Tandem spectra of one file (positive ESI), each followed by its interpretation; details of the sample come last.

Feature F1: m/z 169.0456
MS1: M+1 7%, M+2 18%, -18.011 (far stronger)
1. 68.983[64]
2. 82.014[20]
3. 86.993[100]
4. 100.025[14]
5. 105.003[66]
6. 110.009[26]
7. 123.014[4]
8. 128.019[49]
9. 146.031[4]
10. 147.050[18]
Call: Reads as magnesium adduct ion (MgC5H9N2O3+). (p = 0.87). tR 348 s. Collision energy 40.

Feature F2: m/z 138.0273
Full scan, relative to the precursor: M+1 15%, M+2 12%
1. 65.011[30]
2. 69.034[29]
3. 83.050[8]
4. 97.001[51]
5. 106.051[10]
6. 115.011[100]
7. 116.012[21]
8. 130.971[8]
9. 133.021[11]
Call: Reads as magnesium adduct ion (MgC4H6N2O2+). (p = 0.51). tR 348 s. Collision energy 40.

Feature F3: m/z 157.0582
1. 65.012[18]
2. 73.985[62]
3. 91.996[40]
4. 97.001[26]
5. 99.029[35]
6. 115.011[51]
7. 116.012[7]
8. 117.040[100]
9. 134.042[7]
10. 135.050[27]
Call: Reads as magnesium adduct ion (MgC5H11NO3+). (p = 0.92). tR 348 s. Collision energy 40.

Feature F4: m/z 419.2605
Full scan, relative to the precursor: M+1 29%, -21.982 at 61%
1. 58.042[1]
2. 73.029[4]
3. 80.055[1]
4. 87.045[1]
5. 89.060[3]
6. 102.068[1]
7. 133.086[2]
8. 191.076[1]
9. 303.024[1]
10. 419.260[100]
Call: C19H40NaO8+; most likely C19H40O8 as [M+Na]+. No structure assigned. Class: Organooxygen compounds. This ion alone may not settle the call. (p = 0.89). tR 348 s. Collision energy 40.
Assigned peaks: 73.029 = C3H5O2+; 87.045 = C4H7O2+; 89.060 = C4H9O2+; 133.086 = C6H13O3+; 419.260 = C19H40NaO8+ (precursor)

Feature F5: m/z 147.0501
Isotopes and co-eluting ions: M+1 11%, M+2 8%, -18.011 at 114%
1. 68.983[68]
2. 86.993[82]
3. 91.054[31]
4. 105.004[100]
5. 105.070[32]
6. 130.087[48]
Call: Reads as magnesium adduct ion (MgC4H11O4+). (p = 0.54). tR 348 s. Collision energy 40.

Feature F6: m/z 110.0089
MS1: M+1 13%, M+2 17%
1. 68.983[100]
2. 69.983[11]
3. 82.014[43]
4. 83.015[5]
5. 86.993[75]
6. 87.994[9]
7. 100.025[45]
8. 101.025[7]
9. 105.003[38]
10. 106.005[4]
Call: Reads as magnesium adduct ion (MgC3H4NO2+). (p = 0.96). tR 347 s. Collision energy 40.

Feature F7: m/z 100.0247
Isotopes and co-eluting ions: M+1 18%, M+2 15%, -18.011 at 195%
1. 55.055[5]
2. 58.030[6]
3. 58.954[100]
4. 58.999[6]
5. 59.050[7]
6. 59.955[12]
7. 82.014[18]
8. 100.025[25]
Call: Neutral losses: H2O to 82.014. Formula: undetermined. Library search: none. tR 347 s. Collision energy 40.

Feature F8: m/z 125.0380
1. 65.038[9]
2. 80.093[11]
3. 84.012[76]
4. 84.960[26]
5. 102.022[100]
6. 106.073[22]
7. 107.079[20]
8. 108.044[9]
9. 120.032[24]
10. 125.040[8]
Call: Reads as calcium adduct ion (CaC4H9N2+). (p = 0.61). tR 348 s. Collision energy 40.

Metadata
Source: Homo sapiens
Acquired on: Thermo Orbitrap Exploris 120
Method: positive ion mode, C18
Material: whole blood
Run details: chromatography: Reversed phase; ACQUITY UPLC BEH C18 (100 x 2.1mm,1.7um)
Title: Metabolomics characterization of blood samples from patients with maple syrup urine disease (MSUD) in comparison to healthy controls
